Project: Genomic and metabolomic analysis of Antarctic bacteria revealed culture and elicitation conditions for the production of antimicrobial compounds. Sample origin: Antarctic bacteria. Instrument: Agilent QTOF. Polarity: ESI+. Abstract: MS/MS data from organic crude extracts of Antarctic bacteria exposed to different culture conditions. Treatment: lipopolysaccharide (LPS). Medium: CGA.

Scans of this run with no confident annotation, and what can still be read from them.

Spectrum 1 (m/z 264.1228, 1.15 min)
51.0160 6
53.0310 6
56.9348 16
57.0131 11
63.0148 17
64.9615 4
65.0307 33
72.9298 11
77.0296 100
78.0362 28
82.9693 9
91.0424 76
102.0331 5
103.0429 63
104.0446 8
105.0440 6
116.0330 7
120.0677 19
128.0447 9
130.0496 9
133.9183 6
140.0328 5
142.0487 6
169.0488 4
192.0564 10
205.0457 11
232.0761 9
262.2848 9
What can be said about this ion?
Small ions: 130.0496 C5H8NO3+, 116.0330 C4H6NO3+.

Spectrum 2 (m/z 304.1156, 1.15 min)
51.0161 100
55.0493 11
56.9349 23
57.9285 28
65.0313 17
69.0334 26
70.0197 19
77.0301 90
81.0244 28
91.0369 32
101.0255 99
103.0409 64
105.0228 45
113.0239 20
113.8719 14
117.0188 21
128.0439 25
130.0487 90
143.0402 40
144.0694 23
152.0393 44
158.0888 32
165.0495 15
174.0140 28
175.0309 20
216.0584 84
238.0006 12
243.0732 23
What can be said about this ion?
Best ion formula, uncertain: C16H18NO5+. Another ion of the same compound would help confirm this. Some main peaks are unassigned, so the spectrum may be mixed.

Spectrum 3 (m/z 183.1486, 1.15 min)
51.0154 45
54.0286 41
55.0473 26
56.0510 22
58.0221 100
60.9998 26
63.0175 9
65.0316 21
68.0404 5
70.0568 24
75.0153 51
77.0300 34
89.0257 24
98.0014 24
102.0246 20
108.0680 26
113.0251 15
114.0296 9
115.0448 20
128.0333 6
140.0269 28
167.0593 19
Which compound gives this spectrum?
Best ion formula, uncertain: C10H19N2O+. A better scan would help confirm this. Some main peaks are unassigned, so the spectrum may be mixed.

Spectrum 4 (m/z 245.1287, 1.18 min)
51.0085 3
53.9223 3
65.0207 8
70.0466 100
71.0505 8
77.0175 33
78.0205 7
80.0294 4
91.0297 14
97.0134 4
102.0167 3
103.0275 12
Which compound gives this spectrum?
Best ion formula, uncertain: C14H17N2O2+. A better scan would help confirm this. Some main peaks are unassigned, so the spectrum may be mixed.

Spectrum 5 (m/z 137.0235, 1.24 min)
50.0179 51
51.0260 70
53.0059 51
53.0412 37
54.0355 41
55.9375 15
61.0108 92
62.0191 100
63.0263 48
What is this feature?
Ion formula C7H5O3+; adduct and structure open. A better scan would help confirm this. Some main peaks are unassigned, so the spectrum may be mixed.

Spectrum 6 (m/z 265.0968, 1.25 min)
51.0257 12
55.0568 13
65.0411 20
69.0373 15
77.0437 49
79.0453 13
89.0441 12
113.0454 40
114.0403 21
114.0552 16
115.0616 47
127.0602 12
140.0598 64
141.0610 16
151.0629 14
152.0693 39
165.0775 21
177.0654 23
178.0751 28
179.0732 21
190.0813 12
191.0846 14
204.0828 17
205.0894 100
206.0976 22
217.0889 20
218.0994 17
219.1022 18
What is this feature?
Ion formula C16H13N2O2+; adduct and structure open. A better scan would help confirm this.

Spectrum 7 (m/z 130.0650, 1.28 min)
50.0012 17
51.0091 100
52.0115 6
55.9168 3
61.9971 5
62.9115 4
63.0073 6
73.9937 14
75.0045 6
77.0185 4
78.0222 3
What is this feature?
Likely Quinoline, c1ccc2ncccc2c1 (C9H7N, [M+H]+). Confidence 0.74.
Possible structures for C9H7N [M+H]+ (probability): Quinoline, c1ccc2ncccc2c1, p=0.74; Isoquinoline, c1ccc2cnccc2c1, p=0.06; other, p=0.20

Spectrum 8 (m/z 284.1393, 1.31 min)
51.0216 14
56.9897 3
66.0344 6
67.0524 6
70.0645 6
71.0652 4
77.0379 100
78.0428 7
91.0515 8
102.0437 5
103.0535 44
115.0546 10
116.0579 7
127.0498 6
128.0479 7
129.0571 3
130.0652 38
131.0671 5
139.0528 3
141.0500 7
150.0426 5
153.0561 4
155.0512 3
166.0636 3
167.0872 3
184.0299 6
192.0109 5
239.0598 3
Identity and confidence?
Main product ions: 103.0535 C8H7+, 77.0379 C6H5+. Likely cyclo(L-Trp-L-Pro), O=C1NC(Cc2c[nH]c3ccccc23)C(=O)N2CCCC12 or a close isomer (C16H17N3O2, [M+H]+). Confidence 0.78.
Possible structures for C16H17N3O2 [M+H]+ (probability): cyclo(L-Trp-L-Pro), O=C1NC(Cc2c[nH]c3ccccc23)C(=O)N2CCCC12, p=0.78; other, p=0.22

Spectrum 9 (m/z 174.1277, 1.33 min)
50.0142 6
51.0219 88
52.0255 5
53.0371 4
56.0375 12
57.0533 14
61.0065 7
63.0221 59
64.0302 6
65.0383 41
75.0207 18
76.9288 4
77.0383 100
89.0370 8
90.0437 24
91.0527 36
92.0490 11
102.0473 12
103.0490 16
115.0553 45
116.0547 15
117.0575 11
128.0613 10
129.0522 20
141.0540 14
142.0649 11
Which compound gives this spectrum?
Fragment formulas: 115.0553 C9H7+, 91.0527 C7H7+, 77.0383 C6H5+, 65.0383 C5H5+, 63.0221 C5H3+, 51.0219 C4H3+. Tentatively 2,2,4-Trimethyl-1,2-dihydroquinoline, CC1=CC(C)(C)Nc2ccccc21 (C12H15N, [M+H]+). Confidence 0.54.
Possible structures for C12H15N [M+H]+ (probability): 2,2,4-Trimethyl-1,2-dihydroquinoline, CC1=CC(C)(C)Nc2ccccc21, p=0.54; other, p=0.46

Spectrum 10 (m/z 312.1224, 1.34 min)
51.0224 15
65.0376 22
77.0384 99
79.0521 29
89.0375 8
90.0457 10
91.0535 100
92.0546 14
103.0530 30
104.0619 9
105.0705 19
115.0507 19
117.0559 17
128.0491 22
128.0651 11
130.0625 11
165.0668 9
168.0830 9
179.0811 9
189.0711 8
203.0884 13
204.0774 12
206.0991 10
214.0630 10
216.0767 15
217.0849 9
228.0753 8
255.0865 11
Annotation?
Assigned ions: 103.0530 C8H7+, 91.0535 C7H7+, 77.0384 C6H5+. Best ion formula, uncertain: C18H18NO4+. Confidence 0.58.

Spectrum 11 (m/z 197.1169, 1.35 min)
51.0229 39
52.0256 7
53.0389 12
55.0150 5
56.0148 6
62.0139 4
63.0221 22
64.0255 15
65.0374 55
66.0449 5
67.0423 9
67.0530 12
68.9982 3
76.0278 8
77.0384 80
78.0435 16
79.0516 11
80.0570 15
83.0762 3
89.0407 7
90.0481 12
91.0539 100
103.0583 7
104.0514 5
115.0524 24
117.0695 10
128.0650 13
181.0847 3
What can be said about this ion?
Fragments: 91.0539 C7H7+, 77.0384 C6H5+, 65.0374 C5H5+. Ion C11H17O3+, likely [M+H]+ of C11H16O3; structure open. Confidence 0.82.

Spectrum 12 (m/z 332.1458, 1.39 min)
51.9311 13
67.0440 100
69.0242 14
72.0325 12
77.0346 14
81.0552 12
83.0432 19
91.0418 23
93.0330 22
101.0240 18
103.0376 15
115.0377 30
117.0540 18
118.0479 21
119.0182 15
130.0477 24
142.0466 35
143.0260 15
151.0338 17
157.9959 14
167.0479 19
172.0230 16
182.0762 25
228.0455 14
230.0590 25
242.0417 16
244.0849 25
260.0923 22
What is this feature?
Small ions: 118.0479 C4H8NO3+, 117.0540 C5H9O3+, 103.0376 C4H7O3+.

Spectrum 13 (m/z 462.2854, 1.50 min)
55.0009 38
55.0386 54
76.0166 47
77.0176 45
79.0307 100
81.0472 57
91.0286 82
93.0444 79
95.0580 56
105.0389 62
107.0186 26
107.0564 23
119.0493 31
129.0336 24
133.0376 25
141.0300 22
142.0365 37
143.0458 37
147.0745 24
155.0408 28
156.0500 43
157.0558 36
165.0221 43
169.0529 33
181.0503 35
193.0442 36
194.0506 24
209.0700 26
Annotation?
Best ion formula, uncertain: C26H40NO6+. A better scan would help confirm this. Some main peaks are unassigned, so the spectrum may be mixed.

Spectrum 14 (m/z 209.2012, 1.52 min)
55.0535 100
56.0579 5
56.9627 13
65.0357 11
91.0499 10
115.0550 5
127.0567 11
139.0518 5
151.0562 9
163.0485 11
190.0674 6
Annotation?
Ion formula C13H25N2+; adduct and structure open. A better scan would help confirm this. Confidence 0.97.

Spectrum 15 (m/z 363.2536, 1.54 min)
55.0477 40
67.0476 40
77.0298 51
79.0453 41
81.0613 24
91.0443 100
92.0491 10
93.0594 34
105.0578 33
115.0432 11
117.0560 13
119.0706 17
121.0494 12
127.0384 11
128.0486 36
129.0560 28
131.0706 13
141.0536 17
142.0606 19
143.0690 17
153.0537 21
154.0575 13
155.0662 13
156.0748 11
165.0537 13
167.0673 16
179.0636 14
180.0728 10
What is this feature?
Ion formula C22H35O4+; adduct and structure open. A better scan would help confirm this. Some main peaks are unassigned, so the spectrum may be mixed.
